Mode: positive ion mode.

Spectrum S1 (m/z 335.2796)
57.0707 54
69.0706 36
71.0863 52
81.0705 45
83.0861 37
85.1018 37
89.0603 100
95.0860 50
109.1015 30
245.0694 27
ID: Low-mass fragments fit 109.1015 C8H13+, 95.0860 C7H11+, 89.0603 C4H9O2+, 85.1018 C6H13+, 83.0861 C6H11+, 81.0705 C6H9+, 71.0863 C5H11+, 69.0706 C5H9+, 57.0707 C4H9+. Often a marker: 89.0603 (polyethylene glycol unit); isomers are possible. Observed at 27.0 min.

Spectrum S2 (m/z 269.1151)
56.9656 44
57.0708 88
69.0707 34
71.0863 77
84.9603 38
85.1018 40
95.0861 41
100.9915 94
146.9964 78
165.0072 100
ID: Low-mass fragments fit 95.0861 C7H11+, 85.1018 C6H13+, 71.0863 C5H11+, 69.0707 C5H9+. Observed at 26.9 min.

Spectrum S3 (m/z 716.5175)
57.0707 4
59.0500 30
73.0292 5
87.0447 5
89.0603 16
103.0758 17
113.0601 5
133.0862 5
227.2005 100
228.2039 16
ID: Low-mass fragments fit 103.0758 C5H11O2+, 89.0603 C4H9O2+, 59.0500 C3H7O+. Often a marker: 89.0603 (polyethylene glycol unit); isomers are possible. Observed at 26.9 min.

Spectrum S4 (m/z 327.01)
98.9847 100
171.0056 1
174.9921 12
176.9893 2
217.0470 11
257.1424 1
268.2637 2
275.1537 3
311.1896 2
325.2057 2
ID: Unknown. Observed at 27.0 min.

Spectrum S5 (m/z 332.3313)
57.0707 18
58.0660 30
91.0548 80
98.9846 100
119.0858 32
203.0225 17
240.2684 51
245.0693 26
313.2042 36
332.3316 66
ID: Low-mass fragments fit 119.0858 C9H11+, 91.0548 C7H7+, 58.0660 C3H8N+, 57.0707 C4H9+. Often a marker: 91.0548 (benzyl or tropylium); isomers are possible. Observed at 26.9 min.

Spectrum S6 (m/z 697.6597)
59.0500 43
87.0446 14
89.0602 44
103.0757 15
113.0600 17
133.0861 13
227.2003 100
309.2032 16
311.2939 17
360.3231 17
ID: Low-mass fragments fit 133.0861 C6H13O3+, 113.0600 C6H9O2+, 103.0757 C5H11O2+, 89.0602 C4H9O2+, 87.0446 C4H7O2+, 59.0500 C3H7O+. Often a marker: 89.0602 (polyethylene glycol unit); isomers are possible. Observed at 26.9 min.

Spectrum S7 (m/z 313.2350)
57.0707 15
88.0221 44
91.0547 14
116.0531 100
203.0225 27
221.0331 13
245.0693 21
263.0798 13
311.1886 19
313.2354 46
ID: Low-mass fragments fit 91.0547 C7H7+, 57.0707 C4H9+. Observed at 27.0 min.

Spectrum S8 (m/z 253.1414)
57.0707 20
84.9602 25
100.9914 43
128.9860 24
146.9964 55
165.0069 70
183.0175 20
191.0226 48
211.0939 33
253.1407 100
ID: Low-mass fragments fit 57.0707 C4H9+. Observed at 26.9 min.

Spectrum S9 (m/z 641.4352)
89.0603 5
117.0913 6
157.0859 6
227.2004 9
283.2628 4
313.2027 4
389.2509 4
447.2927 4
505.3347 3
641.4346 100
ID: Low-mass fragments fit 117.0913 C6H13O2+, 89.0603 C4H9O2+. Often a marker: 89.0603 (polyethylene glycol unit); isomers are possible. Observed at 26.9 min.

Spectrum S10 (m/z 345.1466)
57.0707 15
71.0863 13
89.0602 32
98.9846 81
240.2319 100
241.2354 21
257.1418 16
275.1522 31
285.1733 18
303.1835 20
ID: Low-mass fragments fit 89.0602 C4H9O2+, 71.0863 C5H11+. Often a marker: 89.0602 (polyethylene glycol unit); isomers are possible. Observed at 26.9 min.

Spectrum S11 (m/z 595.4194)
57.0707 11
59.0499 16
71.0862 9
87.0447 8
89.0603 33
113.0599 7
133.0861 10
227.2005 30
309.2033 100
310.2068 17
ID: Low-mass fragments fit 133.0861 C6H13O3+, 113.0599 C6H9O2+, 89.0603 C4H9O2+, 87.0447 C4H7O2+, 71.0862 C5H11+, 59.0499 C3H7O+, 57.0707 C4H9+. Often a marker: 89.0603 (polyethylene glycol unit); isomers are possible. Observed at 27.0 min.

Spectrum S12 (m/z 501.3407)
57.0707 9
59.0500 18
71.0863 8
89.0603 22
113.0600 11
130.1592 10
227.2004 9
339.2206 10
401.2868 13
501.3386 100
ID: Low-mass fragments fit 130.1592 C8H20N+, 113.0600 C6H9O2+, 89.0603 C4H9O2+, 71.0863 C5H11+, 59.0500 C3H7O+, 57.0707 C4H9+. Often a marker: 89.0603 (polyethylene glycol unit); isomers are possible. Observed at 27.0 min.

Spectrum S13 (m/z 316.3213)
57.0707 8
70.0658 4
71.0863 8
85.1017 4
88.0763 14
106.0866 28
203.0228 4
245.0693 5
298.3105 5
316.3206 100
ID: Low-mass fragments fit 106.0866 C4H12NO2+, 88.0763 C4H10NO+, 85.1017 C6H13+, 71.0863 C5H11+, 70.0658 C4H8N+, 57.0707 C4H9+. Observed at 26.9 min.

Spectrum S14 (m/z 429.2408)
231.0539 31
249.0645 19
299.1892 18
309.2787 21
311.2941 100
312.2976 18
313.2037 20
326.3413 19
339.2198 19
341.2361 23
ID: No annotation. Observed at 26.9 min.

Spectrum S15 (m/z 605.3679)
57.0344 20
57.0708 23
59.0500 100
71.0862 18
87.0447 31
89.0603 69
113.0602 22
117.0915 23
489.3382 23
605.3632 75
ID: Low-mass fragments fit 117.0915 C6H13O2+, 113.0602 C6H9O2+, 89.0603 C4H9O2+, 87.0447 C4H7O2+, 71.0862 C5H11+, 59.0500 C3H7O+. Often a marker: 89.0603 (polyethylene glycol unit); isomers are possible. Observed at 26.9 min.

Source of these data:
Organism: Theonella swinhoei
Acquired on: Q Exactive
Preparation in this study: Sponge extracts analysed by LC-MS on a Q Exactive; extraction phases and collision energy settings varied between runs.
Dataset: Theonella swinhoei (white chemotype)
